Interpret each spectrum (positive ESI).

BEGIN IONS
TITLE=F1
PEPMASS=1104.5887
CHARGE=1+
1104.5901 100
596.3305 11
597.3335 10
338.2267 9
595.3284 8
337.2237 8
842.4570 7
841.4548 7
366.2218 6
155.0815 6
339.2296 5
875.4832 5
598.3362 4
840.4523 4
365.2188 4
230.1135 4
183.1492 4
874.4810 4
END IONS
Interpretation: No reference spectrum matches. Formula: undetermined. By mass alone: 155.0815 C7H11N2O2+. Retention 6.9 min.

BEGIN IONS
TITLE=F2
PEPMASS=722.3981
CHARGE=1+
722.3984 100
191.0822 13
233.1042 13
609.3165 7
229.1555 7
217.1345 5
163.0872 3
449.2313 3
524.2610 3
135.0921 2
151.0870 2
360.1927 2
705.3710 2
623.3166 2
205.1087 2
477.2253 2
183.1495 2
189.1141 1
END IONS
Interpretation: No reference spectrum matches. Formula: undetermined. Losses from the precursor: NH3 to 705.3710. By mass alone: 151.0870 C8H11N2O+, 135.0921 C8H11N2+. Retention 6.7 min.

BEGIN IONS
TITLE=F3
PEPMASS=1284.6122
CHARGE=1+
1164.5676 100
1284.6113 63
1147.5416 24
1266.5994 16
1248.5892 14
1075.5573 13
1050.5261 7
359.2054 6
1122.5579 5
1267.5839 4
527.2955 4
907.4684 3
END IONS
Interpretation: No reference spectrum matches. Formula: undetermined. Losses from the precursor: H2O to 1266.5994, 2 H2O to 1248.5892. Retention 6.8 min.

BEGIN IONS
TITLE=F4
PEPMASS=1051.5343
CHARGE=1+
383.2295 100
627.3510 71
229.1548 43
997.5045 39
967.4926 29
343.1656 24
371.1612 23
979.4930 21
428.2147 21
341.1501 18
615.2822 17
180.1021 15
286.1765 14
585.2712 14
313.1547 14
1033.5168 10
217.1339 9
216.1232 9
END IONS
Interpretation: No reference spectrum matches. Formula: undetermined. Retention 6.8 min.

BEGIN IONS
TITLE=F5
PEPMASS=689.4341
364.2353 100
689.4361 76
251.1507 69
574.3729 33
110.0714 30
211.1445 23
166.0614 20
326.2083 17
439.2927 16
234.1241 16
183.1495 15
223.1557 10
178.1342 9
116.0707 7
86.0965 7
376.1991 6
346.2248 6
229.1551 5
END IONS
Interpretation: Tentatively CC(C)CC(N)C(=O)NC(Cc1cnc[nH]1)C(=O)NC(CC(C)C)C(=O)N1CCCC1C(=O)NC(CC(C)C)C(=O)N1CCCC1C(=O)O or a related isomer (C34H56N8O7, [M+H]+). Confidence 0.52. Retention 6.7 min.
Possible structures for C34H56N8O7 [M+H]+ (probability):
  CC(C)CC(N)C(=O)NC(Cc1cnc[nH]1)C(=O)NC(CC(C)C)C(=O)N1CCCC1C(=O)NC(CC(C)C)C(=O)N1CCCC1C(=O)O (0.37)
  something else (0.63)
Fragment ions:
  86.0965 C5H12N+
  110.0714 C5H8N3+
  116.0707 C5H10NO2+
  166.0614 C7H8N3O2+
  178.1342 C10H16N3+
  183.1495 C10H19N2O+
  211.1445 C11H19N2O2+
  223.1557 C11H19N4O+
  229.1551 C11H21N2O3+
  234.1241 C12H16N3O2+
  251.1507 C12H19N4O2+
  326.2083 C17H24N7+
  364.2353 C20H32N2O4+•
  439.2927 C23H35N8O+
  689.4361 C34H57N8O7+ precursor

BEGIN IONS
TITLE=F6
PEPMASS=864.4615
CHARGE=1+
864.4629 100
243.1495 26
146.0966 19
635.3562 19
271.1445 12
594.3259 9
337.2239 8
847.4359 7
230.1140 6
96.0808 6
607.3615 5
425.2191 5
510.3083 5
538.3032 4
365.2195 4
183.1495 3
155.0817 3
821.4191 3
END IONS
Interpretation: Tentative composition C43H62N9O10+. Confidence 0.71. Retention 6.8 min.
Fragment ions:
  96.0808 C6H10N+
  146.0966 C10H12N+
  155.0817 C7H11N2O2+
  183.1495 C10H19N2O+
  243.1495 C15H19N2O+
  271.1445 C16H19N2O2+
  337.2239 C17H29N4O3+
  365.2195 C19H25N8+
  821.4191 C41H57N8O10+ loss of C2H5N
  847.4359 C43H59N8O10+ loss of NH3
  864.4629 C43H62N9O10+ precursor

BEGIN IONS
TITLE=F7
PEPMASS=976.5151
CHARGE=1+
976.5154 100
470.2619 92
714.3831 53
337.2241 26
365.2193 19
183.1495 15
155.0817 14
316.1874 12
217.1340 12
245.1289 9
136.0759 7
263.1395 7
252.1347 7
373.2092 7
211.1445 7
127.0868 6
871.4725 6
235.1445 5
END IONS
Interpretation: Ion C49H70N9O12+, likely [M+H]+ of C49H69N9O12; structure open. Confidence 0.81. Retention 6.9 min.
Fragment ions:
  127.0868 C6H11N2O+
  136.0759 C8H10NO+
  155.0817 C7H11N2O2+
  183.1495 C10H19N2O+
  211.1445 C11H19N2O2+
  217.1340 C13H17N2O+
  235.1445 C13H19N2O2+
  245.1289 C14H17N2O2+
  252.1347 C12H18N3O3+
  263.1395 C14H19N2O3+
  337.2241 C17H29N4O3+
  365.2193 C19H25N8+
  373.2092 C17H25N8O2+
  976.5154 C49H70N9O12+ precursor

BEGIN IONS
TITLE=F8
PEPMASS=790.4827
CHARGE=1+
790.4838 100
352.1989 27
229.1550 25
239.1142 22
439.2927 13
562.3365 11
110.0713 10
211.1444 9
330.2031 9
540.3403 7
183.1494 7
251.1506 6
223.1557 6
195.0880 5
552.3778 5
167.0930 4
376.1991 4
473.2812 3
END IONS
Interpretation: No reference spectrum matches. Formula: undetermined. By mass alone: 167.0930 C7H11N4O+, 110.0713 C5H8N3+. Commonly read as 110.0713 (histidine immonium), though other structures fit. Retention 6.9 min.

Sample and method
MS platform: Orbitrap Fusion Lumos
Preparation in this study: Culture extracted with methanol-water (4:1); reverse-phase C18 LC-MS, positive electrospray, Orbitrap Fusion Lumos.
Material: culture
Extract: methanol-water (4:1)
Method: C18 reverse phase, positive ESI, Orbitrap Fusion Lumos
Run type: medium control
Treatment: cholic acid and deoxycholic acid without GR-7
Dataset: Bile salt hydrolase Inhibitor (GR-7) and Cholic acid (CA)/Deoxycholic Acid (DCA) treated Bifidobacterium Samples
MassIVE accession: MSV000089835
